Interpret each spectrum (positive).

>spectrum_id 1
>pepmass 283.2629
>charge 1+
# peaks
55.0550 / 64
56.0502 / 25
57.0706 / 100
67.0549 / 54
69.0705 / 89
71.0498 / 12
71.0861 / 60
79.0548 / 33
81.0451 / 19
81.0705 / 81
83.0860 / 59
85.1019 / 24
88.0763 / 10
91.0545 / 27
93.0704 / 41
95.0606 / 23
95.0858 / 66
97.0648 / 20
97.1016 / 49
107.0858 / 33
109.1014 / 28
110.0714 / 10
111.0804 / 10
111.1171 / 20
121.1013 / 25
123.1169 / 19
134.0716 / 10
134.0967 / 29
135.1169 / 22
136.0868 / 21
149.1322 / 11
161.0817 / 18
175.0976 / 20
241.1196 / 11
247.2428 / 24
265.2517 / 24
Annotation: C18H35O2+; most likely C18H34O2 as [M+H]+. No structure assigned. Class: Fatty Acyls. (p = 0.81). It comes off at 4.9 min.
Assigned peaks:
- 247.2428 C18H31+ loss of 2 H2O
- 149.1322 C11H17+ loss of C7H18O2
- 135.1169 C10H15+ loss of C8H20O2
- 123.1169 C9H15+ loss of C9H20O2
- 121.1013 C9H13+ loss of C9H22O2
- 111.1171 C8H15+ loss of C10H20O2
- 111.0804 C7H11O+ loss of C11H24O
- 109.1014 C8H13+ loss of C10H22O2
- 107.0858 C8H11+ loss of C10H24O2
- 97.1016 C7H13+ loss of C11H22O2
- 97.0648 C6H9O+ loss of C12H26O
- 95.0858 C7H11+ loss of C11H24O2
- 93.0704 C7H9+ loss of C11H26O2
- 91.0545 C7H7+ loss of C11H28O2
- 85.1019 C6H13+ loss of C12H22O2
- 83.0860 C6H11+
- 81.0705 C6H9+
- 79.0548 C6H7+
- 71.0861 C5H11+
- 71.0498 C4H7O+
- 69.0705 C5H9+
- 67.0549 C5H7+
- 57.0706 C4H9+
- 55.0550 C4H7+

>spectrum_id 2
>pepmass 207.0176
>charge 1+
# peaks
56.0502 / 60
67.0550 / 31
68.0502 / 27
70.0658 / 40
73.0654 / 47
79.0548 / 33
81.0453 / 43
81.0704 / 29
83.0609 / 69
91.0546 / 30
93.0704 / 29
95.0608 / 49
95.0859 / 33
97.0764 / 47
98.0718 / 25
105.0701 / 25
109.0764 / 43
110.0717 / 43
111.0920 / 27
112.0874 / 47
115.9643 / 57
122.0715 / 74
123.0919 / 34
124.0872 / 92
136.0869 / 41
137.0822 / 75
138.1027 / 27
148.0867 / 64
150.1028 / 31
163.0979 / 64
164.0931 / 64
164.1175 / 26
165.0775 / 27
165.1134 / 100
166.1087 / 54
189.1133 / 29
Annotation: Small ions: 95.0608 C5H7N2+, 83.0609 C4H7N2+, 81.0453 C4H5N2+, 70.0658 C4H8N+, 68.0502 C4H6N+, 56.0502 C3H6N+. It comes off at 4.9 min.

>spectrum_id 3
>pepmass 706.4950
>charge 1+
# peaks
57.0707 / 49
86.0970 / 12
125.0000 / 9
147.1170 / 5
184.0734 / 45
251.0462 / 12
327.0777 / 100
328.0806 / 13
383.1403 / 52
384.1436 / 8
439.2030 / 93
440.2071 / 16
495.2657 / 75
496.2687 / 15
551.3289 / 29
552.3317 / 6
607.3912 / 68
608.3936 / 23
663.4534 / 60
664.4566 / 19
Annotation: Small ions: 86.0970 C5H12N+, 57.0707 C4H9+. It comes off at 4.9 min.

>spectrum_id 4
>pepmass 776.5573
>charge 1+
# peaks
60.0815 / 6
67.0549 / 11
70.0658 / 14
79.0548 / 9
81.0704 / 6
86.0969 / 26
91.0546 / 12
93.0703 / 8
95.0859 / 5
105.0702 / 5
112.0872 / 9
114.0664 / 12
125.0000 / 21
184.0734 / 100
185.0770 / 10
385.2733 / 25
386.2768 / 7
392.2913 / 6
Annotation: Tentative composition C45H79NO7P+. Class: Glycerophospholipids. (p = 0.85). It comes off at 4.9 min.
Assigned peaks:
- 184.0734 C5H15NO4P+
- 125.0000 C2H6O4P+
- 105.0702 C8H9+
- 95.0859 C7H11+
- 93.0703 C7H9+
- 91.0546 C7H7+
- 86.0969 C5H12N+
- 81.0704 C6H9+
- 79.0548 C6H7+
- 70.0658 C4H8N+
- 67.0549 C5H7+
- 60.0815 C3H10N+

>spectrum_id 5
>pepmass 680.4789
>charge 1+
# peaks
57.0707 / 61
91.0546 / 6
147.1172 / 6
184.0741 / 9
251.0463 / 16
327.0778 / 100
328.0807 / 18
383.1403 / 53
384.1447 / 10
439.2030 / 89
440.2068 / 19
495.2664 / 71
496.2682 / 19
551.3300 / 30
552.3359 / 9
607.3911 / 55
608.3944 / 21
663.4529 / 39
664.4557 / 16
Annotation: [M+NH4]+ of C42H63O4P, probably Tris(2,4-di-tert-butylphenyl)phosphate, CC(C)(C)c1ccc(OP(=O)(Oc2ccc(C(C)(C)C)cc2C(C)(C)C)Oc2ccc(C(C)(C)C)cc2C(C)(C)C)c(C(C)(C)C)c1. Class: Organic phosphoric acids and derivatives. (p = 0.72). It comes off at 4.9 min.
Assigned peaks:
- 663.4529 C42H64O4P+ loss of NH3
- 607.3911 C38H56O4P+ loss of C4H11N
- 551.3300 C34H48O4P+ loss of C8H19N
- 495.2664 C30H40O4P+ loss of C12H27N
- 439.2030 C26H32O4P+
- 383.1403 C22H24O4P+
- 327.0778 C18H16O4P+
- 251.0463 C12H12O4P+
- 184.0741 C5H15NO4P+
- 147.1172 C11H15+
- 91.0546 C7H7+
- 57.0707 C4H9+
Chance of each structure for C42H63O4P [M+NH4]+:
- Tris(2,4-di-tert-butylphenyl)phosphate, CC(C)(C)c1ccc(OP(=O)(Oc2ccc(C(C)(C)C)cc2C(C)(C)C)Oc2ccc(C(C)(C)C)cc2C(C)(C)C)c(C(C)(C)C)c1, p=0.72
- other, p=0.28

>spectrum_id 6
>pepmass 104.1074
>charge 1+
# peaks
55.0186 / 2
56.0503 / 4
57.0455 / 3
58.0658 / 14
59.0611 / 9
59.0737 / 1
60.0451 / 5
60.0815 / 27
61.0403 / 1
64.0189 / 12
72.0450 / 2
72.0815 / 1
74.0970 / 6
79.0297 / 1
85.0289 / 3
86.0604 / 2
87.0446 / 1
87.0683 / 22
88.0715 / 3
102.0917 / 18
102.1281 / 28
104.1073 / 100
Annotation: Tentative composition C5H14NO+. Possibly formed in the source. It comes off at 4.9 min.

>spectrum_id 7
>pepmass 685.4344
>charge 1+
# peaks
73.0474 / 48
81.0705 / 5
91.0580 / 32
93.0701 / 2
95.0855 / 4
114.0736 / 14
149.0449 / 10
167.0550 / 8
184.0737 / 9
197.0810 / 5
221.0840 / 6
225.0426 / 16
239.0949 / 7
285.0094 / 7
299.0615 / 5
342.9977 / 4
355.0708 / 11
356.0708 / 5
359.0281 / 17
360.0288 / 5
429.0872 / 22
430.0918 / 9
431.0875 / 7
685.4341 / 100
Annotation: Ion formula C42H63NaO4P+; adduct and structure open. Another ion of the same compound would help confirm this. It comes off at 4.9 min.

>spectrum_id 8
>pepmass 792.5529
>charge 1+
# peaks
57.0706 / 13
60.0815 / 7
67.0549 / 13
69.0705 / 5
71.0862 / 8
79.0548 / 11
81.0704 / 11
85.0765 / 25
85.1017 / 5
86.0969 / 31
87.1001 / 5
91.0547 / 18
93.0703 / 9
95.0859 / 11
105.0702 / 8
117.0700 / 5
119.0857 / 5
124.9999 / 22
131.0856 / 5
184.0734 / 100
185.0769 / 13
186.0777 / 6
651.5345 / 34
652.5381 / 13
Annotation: Tentative composition C45H79NO8P+. Class: Glycerophospholipids. (p = 0.85). It comes off at 4.9 min.
Assigned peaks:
- 184.0734 C5H15NO4P+
- 131.0856 C10H11+
- 124.9999 C2H6O4P+
- 119.0857 C9H11+
- 117.0700 C9H9+
- 105.0702 C8H9+
- 95.0859 C7H11+
- 93.0703 C7H9+
- 91.0547 C7H7+
- 86.0969 C5H12N+
- 85.1017 C6H13+
- 81.0704 C6H9+
- 79.0548 C6H7+
- 71.0862 C5H11+
- 69.0705 C5H9+
- 67.0549 C5H7+
- 60.0815 C3H10N+
- 57.0706 C4H9+

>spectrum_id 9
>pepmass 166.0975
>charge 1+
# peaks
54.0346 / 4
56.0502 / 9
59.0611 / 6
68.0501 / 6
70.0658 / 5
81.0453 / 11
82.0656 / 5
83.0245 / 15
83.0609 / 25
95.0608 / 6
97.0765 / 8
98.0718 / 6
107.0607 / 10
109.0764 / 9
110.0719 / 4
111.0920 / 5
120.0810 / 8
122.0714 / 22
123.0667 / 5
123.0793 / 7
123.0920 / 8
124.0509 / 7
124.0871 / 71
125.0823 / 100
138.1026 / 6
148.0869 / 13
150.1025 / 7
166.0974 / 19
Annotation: Tentative composition C8H12N3O+. (p = 0.54). It comes off at 4.9 min.
Assigned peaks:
- 166.0974 C8H12N3O+ (precursor)
- 148.0869 C8H10N3+ loss of H2O
- 138.1026 C7H12N3+ loss of CO
- 124.0871 C6H10N3+ loss of C2H2O
- 124.0509 C5H6N3O+ loss of C3H6
- 123.0920 C7H11N2+ loss of HNCO
- 122.0714 C6H8N3+ loss of C2H4O
- 111.0920 C6H11N2+ loss of C2HNO
- 110.0719 C5H8N3+ loss of C3H4O
- 109.0764 C6H9N2+ loss of C2H3NO
- 107.0607 C6H7N2+ loss of C2H5NO
- 98.0718 C4H8N3+ loss of C4H4O
- 97.0765 C5H9N2+ loss of C3H3NO
- 95.0608 C5H7N2+ loss of C3H5NO
- 83.0609 C4H7N2+ loss of C4H5NO
- 83.0245 C3H3N2O+ loss of C5H9N
- 82.0656 C5H8N+ loss of C3H4N2O
- 81.0453 C4H5N2+ loss of C4H7NO
- 70.0658 C4H8N+ loss of C4H4N2O
- 68.0501 C4H6N+ loss of C4H6N2O
- 59.0611 C2H7N2+ loss of C6H5NO
- 56.0502 C3H6N+ loss of C5H6N2O
- 54.0346 C3H4N+ loss of C5H8N2O

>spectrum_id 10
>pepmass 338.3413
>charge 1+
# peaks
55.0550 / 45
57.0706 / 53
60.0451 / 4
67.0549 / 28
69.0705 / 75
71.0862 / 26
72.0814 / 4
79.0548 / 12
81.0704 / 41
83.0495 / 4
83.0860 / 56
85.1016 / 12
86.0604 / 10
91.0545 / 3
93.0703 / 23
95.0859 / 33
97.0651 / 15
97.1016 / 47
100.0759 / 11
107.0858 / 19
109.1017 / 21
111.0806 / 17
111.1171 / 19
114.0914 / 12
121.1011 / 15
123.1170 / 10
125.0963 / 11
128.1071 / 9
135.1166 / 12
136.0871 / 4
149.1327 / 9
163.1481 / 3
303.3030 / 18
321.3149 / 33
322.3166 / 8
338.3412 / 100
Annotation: C22H44NO+; most likely C22H43NO as [M+H]+. No structure assigned. (p = 0.90). It comes off at 5.0 min.
Assigned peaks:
- 338.3412 C22H44NO+ (precursor)
- 321.3149 C22H41O+ loss of NH3
- 163.1481 C12H19+ loss of C10H25NO
- 149.1327 C11H17+ loss of C11H27NO
- 135.1166 C10H15+
- 128.1071 C7H14NO+
- 125.0963 C8H13O+
- 123.1170 C9H15+
- 121.1011 C9H13+
- 114.0914 C6H12NO+
- 111.1171 C8H15+
- 111.0806 C7H11O+
- 109.1017 C8H13+
- 107.0858 C8H11+
- 100.0759 C5H10NO+
- 97.1016 C7H13+
- 97.0651 C6H9O+
- 95.0859 C7H11+
- 93.0703 C7H9+
- 91.0545 C7H7+
- 86.0604 C4H8NO+
- 85.1016 C6H13+
- 83.0860 C6H11+
- 83.0495 C5H7O+
- 81.0704 C6H9+
- 79.0548 C6H7+
- 72.0814 C4H10N+
- 71.0862 C5H11+
- 69.0705 C5H9+
- 67.0549 C5H7+
- 60.0451 C2H6NO+
- 57.0706 C4H9+
- 55.0550 C4H7+

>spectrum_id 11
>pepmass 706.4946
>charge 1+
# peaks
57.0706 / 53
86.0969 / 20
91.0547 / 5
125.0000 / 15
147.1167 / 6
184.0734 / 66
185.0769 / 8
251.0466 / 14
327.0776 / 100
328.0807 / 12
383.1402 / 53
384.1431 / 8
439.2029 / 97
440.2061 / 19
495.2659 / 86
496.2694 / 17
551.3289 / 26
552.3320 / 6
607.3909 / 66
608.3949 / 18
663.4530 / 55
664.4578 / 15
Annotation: Small ions: 147.1167 C11H15+, 86.0969 C5H12N+, 57.0706 C4H9+. It comes off at 5.0 min.

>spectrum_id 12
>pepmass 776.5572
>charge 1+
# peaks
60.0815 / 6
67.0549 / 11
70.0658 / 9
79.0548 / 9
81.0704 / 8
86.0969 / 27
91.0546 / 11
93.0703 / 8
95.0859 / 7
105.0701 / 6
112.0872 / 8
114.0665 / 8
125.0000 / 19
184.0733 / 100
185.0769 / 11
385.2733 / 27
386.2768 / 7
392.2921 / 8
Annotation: Tentative composition C45H79NO7P+. (p = 0.85). It comes off at 5.0 min.
Assigned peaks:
- 392.2921 C20H43NO4P+
- 184.0733 C5H15NO4P+
- 125.0000 C2H6O4P+
- 105.0701 C8H9+
- 95.0859 C7H11+
- 93.0703 C7H9+
- 91.0546 C7H7+
- 86.0969 C5H12N+
- 81.0704 C6H9+
- 79.0548 C6H7+
- 70.0658 C4H8N+
- 67.0549 C5H7+
- 60.0815 C3H10N+

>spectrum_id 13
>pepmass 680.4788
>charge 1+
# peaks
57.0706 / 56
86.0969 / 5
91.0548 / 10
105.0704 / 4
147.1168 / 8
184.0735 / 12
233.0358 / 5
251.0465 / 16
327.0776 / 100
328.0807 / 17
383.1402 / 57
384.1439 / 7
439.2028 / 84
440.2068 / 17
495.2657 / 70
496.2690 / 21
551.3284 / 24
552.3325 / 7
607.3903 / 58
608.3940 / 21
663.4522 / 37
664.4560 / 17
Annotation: [M+NH4]+ of C42H63O4P, probably Tris(2,4-di-tert-butylphenyl)phosphate, CC(C)(C)c1ccc(OP(=O)(Oc2ccc(C(C)(C)C)cc2C(C)(C)C)Oc2ccc(C(C)(C)C)cc2C(C)(C)C)c(C(C)(C)C)c1. (p = 0.72). It comes off at 5.1 min.
Assigned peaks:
- 663.4522 C42H64O4P+ loss of NH3
- 607.3903 C38H56O4P+ loss of C4H11N
- 551.3284 C34H48O4P+ loss of C8H19N
- 495.2657 C30H40O4P+ loss of C12H27N
- 439.2028 C26H32O4P+
- 383.1402 C22H24O4P+
- 327.0776 C18H16O4P+
- 251.0465 C12H12O4P+
- 233.0358 C12H10O3P+
- 184.0735 C5H15NO4P+
- 147.1168 C11H15+
- 105.0704 C8H9+
- 91.0548 C7H7+
- 57.0706 C4H9+
Chance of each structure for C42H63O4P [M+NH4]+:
- Tris(2,4-di-tert-butylphenyl)phosphate, CC(C)(C)c1ccc(OP(=O)(Oc2ccc(C(C)(C)C)cc2C(C)(C)C)Oc2ccc(C(C)(C)C)cc2C(C)(C)C)c(C(C)(C)C)c1, p=0.72
- other, p=0.28

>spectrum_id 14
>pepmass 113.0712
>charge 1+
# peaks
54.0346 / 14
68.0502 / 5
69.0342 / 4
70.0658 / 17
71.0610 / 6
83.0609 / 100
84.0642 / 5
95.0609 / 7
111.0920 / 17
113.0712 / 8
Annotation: C5H9N2O+; most likely C5H8N2O as [M+H]+. No structure assigned. (p = 0.74). It comes off at 5.1 min.
Assigned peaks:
- 113.0712 C5H9N2O+ (precursor)
- 95.0609 C5H7N2+ loss of H2O
- 83.0609 C4H7N2+ loss of CH2O
- 71.0610 C3H7N2+ loss of C2H2O
- 70.0658 C4H8N+ loss of HNCO
- 69.0342 C4H5O+ loss of CH4N2
- 68.0502 C4H6N+ loss of CH3NO
- 54.0346 C3H4N+ loss of C2H5NO
Chance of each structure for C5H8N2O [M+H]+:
- 2H-pyrimidin-1-ylmethanol, OCN1C=CC=NC1, p=0.05
- 3-(2-oxoethylamino)propanenitrile, N#CCCNCC=O, p=0.05
- other, p=0.90

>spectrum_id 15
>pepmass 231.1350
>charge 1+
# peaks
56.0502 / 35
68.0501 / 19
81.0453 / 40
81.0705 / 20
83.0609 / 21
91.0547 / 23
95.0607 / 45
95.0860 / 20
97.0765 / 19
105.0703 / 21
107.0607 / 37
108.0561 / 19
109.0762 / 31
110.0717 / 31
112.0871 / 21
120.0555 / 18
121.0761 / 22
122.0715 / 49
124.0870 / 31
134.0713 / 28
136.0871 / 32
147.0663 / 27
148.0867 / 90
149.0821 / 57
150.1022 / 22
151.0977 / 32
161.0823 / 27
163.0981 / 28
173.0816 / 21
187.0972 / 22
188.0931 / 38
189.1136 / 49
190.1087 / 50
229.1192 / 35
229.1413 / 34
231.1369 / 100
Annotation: Tentative composition C11H15N6+. Another ion of the same compound would help confirm this. (p = 0.89). It comes off at 5.1 min.
Assigned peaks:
- 231.1369 C11H15N6+ (precursor)
- 190.1087 C9H12N5+ loss of C2H3N
- 189.1136 C10H13N4+ loss of CH2N2
- 188.0931 C9H10N5+ loss of C2H5N
- 163.0981 C8H11N4+ loss of C3H4N2
- 161.0823 C8H9N4+ loss of C3H6N2
- 151.0977 C7H11N4+ loss of C4H4N2
- 150.1022 C8H12N3+ loss of C3H3N3
- 149.0821 C7H9N4+ loss of C4H6N2
- 148.0867 C8H10N3+ loss of C3H5N3
- 147.0663 C7H7N4+ loss of C4H8N2
- 136.0871 C7H10N3+ loss of C4H5N3
- 134.0713 C7H8N3+ loss of C4H7N3
- 124.0870 C6H10N3+ loss of C5H5N3
- 122.0715 C6H8N3+ loss of C5H7N3
- 121.0761 C7H9N2+ loss of C4H6N4
- 120.0555 C6H6N3+ loss of C5H9N3
- 112.0871 C5H10N3+ loss of C6H5N3
- 110.0717 C5H8N3+ loss of C6H7N3
- 109.0762 C6H9N2+ loss of C5H6N4
- 108.0561 C5H6N3+ loss of C6H9N3
- 107.0607 C6H7N2+ loss of C5H8N4
- 97.0765 C5H9N2+ loss of C6H6N4
- 95.0860 C7H11+ loss of C4H4N6
- 95.0607 C5H7N2+ loss of C6H8N4
- 91.0547 C7H7+ loss of C4H8N6
- 83.0609 C4H7N2+ loss of C7H8N4
- 81.0705 C6H9+ loss of C5H6N6
- 81.0453 C4H5N2+ loss of C7H10N4
- 68.0501 C4H6N+ loss of C7H9N5
- 56.0502 C3H6N+ loss of C8H9N5

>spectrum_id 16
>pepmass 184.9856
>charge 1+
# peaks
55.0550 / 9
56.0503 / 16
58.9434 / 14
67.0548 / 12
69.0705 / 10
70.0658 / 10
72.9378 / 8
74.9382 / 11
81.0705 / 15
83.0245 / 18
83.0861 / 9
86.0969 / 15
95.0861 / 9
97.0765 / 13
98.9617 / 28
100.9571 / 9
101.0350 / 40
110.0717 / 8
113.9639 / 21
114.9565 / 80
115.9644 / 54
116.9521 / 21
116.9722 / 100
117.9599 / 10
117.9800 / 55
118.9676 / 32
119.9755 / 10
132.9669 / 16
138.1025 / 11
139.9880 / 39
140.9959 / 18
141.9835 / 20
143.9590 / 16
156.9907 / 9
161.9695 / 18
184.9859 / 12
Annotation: Likely inorganic or metal-containing ion. (p = 0.80). It comes off at 5.1 min.

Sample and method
Organism or sample type: Mus musculus
Instrument: Q Exactive
Study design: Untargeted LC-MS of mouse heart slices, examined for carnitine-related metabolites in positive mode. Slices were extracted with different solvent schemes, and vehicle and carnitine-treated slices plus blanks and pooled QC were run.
Run details: latitude and longitude as deposited: 35.19 N, 97.44 W; material: heart slices; method: C8 column, positive mode, Q Exactive; extract: methanol-water (1:1)
Data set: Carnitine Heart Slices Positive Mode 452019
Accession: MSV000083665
